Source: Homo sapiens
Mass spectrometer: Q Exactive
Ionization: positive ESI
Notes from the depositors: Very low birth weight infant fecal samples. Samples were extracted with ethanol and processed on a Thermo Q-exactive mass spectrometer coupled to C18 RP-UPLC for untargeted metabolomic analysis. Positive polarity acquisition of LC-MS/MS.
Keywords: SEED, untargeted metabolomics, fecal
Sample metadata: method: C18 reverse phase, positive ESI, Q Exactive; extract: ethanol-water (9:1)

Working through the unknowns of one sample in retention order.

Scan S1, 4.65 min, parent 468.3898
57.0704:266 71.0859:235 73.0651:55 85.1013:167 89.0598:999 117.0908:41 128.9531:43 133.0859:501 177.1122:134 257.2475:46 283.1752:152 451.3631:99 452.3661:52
[M+NH4]+ of C24H50O7; a weak lead is Hexaethylene glycol monododecyl ether, CCCCCCCCCCCCOCCOCCOCCOCCOCCOCCO or something close to it. Likely class: Organooxygen compounds. (p = 0.57).
Possible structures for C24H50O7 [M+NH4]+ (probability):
- Hexaethylene glycol monododecyl ether, CCCCCCCCCCCCOCCOCCOCCOCCOCCOCCO 57%
- other 43%
Peak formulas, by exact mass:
- 57.0704 C4H9+
- 71.0859 C5H11+
- 73.0651 C4H9O+
- 85.1013 C6H13+
- 117.0908 C6H13O2+
- 257.2475 C16H33O2+
- 283.1752 C12H27O7+ (loss of C12H27N)
- 451.3631 C24H51O7+ (loss of NH3)

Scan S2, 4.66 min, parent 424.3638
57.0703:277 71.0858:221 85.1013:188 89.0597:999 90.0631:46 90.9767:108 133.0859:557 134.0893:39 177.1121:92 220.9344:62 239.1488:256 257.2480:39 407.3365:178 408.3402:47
[M+NH4]+ of C22H46O6; a weak lead is Laureth-5, CCCCCCCCCCCCOCCOCCOCCOCCOCCO or something close to it. Likely class: Organooxygen compounds. (p = 0.69).
Possible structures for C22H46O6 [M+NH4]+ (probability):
- Laureth-5, CCCCCCCCCCCCOCCOCCOCCOCCOCCO 69%
- CCCCCC(C)CCCCCOCCOCCOCCOCCOCCO 7%
- CCCCCCCCC(C)CCOCCOCCOCCOCCOCCO 6%
- CCCCCCC(C)CCCCOCCOCCOCCOCCOCCO 3%
- other 15%
Peak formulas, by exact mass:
- 57.0703 C4H9+
- 71.0858 C5H11+
- 85.1013 C6H13+
- 239.1488 C10H23O6+ (loss of C12H27N)
- 407.3365 C22H47O6+ (loss of NH3)

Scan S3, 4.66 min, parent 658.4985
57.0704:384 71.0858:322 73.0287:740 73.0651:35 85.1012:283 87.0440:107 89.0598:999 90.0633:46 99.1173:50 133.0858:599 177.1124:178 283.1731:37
Low-mass fragments fit 89.0598 C4H9O2+, 87.0440 C4H7O2+, 85.1012 C6H13+, 73.0287 C3H5O2+, 71.0858 C5H11+, 57.0704 C4H9+.

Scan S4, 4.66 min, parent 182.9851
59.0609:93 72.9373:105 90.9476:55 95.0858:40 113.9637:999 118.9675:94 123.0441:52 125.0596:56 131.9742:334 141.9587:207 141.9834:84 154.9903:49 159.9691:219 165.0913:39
Reads as inorganic or metal-containing ion. (p = 0.80)

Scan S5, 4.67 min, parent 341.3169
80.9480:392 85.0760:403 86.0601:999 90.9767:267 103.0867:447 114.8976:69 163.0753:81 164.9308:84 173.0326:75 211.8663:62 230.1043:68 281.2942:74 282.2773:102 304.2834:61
Best ion formula, uncertain: C20H41N2O2+. This ion alone may not settle the call. (p = 0.90).
Peak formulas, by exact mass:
- 85.0760 C4H9N2+
- 86.0601 C4H8NO+
- 103.0867 C4H11N2O+
- 281.2942 C18H37N2+ (loss of C2H4O2)

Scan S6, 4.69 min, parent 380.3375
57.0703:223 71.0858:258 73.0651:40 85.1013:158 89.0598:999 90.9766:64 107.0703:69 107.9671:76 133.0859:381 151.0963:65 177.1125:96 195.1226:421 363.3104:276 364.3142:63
[M+NH4]+ of C20H42O5; a weak lead is 3,6,9,12-Tetraoxatetracosan-1-ol, CCCCCCCCCCCCOCCOCCOCCOCCO or something close to it. (p = 0.56).
Possible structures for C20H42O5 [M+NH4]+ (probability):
- 3,6,9,12-Tetraoxatetracosan-1-ol, CCCCCCCCCCCCOCCOCCOCCOCCO 56%
- 2-[2-[2-(2-dodecan-2-yloxyethoxy)ethoxy]ethoxy]ethanol, CCCCCCCCCCC(C)OCCOCCOCCOCCO 9%
- 2-[2-[2-(2-dodecan-3-yloxyethoxy)ethoxy]ethoxy]ethanol, CCCCCCCCCC(CC)OCCOCCOCCOCCO 6%
- other 29%
Peak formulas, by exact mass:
- 57.0703 C4H9+
- 71.0858 C5H11+
- 73.0651 C4H9O+
- 85.1013 C6H13+
- 107.0703 C4H11O3+
- 151.0963 C6H15O4+
- 195.1226 C8H19O5+ (loss of C12H27N)
- 363.3104 C20H43O5+ (loss of NH3)

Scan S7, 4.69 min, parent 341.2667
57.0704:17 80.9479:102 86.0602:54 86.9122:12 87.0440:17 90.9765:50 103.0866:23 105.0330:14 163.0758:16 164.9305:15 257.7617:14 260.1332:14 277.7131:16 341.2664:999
Ion formula C18H38NaO4+; adduct and structure open. This ion alone may not settle the call.

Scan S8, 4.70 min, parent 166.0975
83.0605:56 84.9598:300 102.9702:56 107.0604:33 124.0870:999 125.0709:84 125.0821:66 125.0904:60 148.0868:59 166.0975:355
Ion C8H12N3O+, likely [M+H]+ of C8H11N3O; structure open. (p = 0.87).
Possible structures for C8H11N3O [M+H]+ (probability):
- N-(2,4-diaminophenyl)acetamide, CC(=O)Nc1ccc(N)cc1N 8%
- CC(=O)Nc1cnc(C)nc1C (in silico) 5%
- N-(2,5-dimethylpyrimidin-4-yl)acetamide, CC(=O)Nc1nc(C)ncc1C (in silico) 3%
- other 84%
Peak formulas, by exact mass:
- 83.0605 C4H7N2+ (loss of C4H5NO)
- 124.0870 C6H10N3+ (loss of C2H2O)
- 125.0709 C6H9N2O+ (loss of C2H3N)
- 148.0868 C8H10N3+ (loss of H2O)
- 166.0975 C8H12N3O+ (precursor)
